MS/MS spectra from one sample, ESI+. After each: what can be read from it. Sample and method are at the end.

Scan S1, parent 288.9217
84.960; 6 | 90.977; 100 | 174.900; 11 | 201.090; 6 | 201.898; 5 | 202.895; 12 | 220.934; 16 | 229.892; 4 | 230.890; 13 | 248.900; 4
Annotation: Likely inorganic or metal-containing ion. (p = 0.65). Elutes at 67 s.

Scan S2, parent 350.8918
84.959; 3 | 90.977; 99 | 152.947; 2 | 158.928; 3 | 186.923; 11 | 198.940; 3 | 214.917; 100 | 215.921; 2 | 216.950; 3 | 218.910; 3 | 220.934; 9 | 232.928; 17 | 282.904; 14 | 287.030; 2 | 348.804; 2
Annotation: Likely inorganic or metal-containing ion. (p = 0.80). Elutes at 68 s.

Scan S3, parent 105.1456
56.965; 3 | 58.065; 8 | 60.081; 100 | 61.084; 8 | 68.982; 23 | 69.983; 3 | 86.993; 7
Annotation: No formula scored well. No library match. Elutes at 68 s.

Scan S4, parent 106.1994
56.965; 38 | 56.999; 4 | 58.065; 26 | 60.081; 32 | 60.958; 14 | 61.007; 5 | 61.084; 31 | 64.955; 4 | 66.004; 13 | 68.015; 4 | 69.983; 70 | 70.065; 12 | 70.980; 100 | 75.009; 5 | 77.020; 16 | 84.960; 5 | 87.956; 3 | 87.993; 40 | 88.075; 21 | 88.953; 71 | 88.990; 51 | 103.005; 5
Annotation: No formula scored well. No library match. Elutes at 69 s.

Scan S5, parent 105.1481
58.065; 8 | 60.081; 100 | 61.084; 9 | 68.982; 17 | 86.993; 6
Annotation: No formula scored well. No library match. Elutes at 69 s.

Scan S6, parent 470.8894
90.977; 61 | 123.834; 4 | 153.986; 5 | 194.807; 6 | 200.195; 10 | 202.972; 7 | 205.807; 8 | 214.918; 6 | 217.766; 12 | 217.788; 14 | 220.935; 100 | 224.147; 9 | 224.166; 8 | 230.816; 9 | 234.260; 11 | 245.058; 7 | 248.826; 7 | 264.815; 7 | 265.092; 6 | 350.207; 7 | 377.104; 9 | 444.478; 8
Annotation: Likely inorganic or metal-containing ion. (p = 0.65). Elutes at 70 s.

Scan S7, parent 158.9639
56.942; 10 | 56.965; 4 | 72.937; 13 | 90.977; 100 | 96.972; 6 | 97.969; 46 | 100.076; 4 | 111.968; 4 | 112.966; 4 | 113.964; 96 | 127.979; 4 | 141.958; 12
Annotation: Likely inorganic or metal-containing ion. (p = 0.80). Elutes at 70 s.

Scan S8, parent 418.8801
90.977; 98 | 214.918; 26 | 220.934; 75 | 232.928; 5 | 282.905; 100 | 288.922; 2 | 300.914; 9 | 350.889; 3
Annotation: Likely inorganic or metal-containing ion. (p = 0.80). Elutes at 70 s.

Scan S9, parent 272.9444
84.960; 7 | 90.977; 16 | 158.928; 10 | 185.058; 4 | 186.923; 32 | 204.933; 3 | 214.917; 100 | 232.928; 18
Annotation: Likely inorganic or metal-containing ion. (p = 0.80). Elutes at 70 s.

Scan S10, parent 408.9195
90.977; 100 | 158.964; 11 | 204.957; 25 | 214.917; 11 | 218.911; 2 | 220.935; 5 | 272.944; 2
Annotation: Likely inorganic or metal-containing ion. (p = 0.80). Elutes at 70 s.

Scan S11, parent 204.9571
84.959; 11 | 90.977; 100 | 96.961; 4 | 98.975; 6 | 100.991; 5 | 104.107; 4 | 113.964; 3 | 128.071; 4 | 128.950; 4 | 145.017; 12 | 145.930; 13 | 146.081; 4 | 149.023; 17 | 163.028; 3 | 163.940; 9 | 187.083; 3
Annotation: Likely inorganic or metal-containing ion. (p = 0.80). Elutes at 71 s.

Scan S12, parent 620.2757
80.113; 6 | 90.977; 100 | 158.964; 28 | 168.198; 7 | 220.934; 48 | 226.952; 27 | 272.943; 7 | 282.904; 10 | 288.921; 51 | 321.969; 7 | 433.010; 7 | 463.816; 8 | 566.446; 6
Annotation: Candidate ion formulas, none certain: C23H53NNaO10P2S+ (77% of fragment height). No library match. Elutes at 72 s.

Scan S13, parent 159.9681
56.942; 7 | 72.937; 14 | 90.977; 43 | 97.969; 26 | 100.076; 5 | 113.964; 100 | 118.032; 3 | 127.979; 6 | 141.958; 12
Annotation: Likely inorganic or metal-containing ion. (p = 0.80). Elutes at 72 s.

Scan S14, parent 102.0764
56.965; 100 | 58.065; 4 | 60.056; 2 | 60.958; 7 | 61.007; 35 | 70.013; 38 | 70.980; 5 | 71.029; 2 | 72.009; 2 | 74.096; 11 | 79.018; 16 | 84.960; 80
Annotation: No formula scored well. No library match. Elutes at 74 s.

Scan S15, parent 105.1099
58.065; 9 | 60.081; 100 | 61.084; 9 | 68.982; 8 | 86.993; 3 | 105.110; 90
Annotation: No formula scored well. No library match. Elutes at 74 s.

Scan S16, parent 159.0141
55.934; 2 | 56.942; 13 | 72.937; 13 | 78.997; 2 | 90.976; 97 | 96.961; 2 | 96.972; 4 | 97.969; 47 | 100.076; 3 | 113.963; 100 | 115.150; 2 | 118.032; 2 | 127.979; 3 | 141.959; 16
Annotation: Likely inorganic or metal-containing ion. (p = 0.65). Elutes at 74 s.

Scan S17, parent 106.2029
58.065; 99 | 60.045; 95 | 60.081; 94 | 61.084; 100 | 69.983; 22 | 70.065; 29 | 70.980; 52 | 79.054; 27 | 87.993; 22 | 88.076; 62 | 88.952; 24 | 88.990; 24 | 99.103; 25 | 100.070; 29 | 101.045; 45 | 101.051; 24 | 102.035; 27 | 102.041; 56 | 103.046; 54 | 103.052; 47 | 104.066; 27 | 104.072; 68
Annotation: No formula scored well. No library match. Elutes at 74 s.

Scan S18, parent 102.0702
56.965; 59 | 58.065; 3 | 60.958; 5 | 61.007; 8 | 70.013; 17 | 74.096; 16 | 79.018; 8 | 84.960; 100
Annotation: No formula scored well. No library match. Elutes at 75 s.

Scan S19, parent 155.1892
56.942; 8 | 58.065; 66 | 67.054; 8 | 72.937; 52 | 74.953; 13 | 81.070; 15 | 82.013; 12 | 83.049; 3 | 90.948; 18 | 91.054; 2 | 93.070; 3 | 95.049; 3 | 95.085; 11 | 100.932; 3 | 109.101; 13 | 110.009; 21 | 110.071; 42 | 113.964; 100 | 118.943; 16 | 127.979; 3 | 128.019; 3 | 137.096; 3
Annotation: No formula scored well. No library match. Elutes at 75 s.

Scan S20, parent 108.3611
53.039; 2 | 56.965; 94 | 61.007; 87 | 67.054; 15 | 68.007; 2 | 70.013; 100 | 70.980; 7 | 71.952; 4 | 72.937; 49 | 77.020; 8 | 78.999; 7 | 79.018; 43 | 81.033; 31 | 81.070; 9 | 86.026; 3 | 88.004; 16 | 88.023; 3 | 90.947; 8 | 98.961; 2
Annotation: No formula scored well. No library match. Elutes at 76 s.

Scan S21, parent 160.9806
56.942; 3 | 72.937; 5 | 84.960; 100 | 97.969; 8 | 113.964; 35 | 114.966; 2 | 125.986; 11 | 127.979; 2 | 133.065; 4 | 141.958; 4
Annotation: Likely inorganic or metal-containing ion. (p = 0.80). Elutes at 76 s.

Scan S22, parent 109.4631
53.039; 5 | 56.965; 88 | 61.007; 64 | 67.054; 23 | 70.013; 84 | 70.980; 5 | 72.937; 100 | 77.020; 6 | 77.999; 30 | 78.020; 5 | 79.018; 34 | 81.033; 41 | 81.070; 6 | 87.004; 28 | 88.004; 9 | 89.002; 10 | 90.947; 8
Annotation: No formula scored well. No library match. Elutes at 76 s.

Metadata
Listed for the study as a whole: Aspergillaceae sp., Meruliaceae sp.
MS platform: Q Exactive Plus
Study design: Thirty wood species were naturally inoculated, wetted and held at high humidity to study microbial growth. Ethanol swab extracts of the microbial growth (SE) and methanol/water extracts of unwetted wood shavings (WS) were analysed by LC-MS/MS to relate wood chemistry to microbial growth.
Extract: 50/50 methanol/water
Material: unwetted wood shavings
Title: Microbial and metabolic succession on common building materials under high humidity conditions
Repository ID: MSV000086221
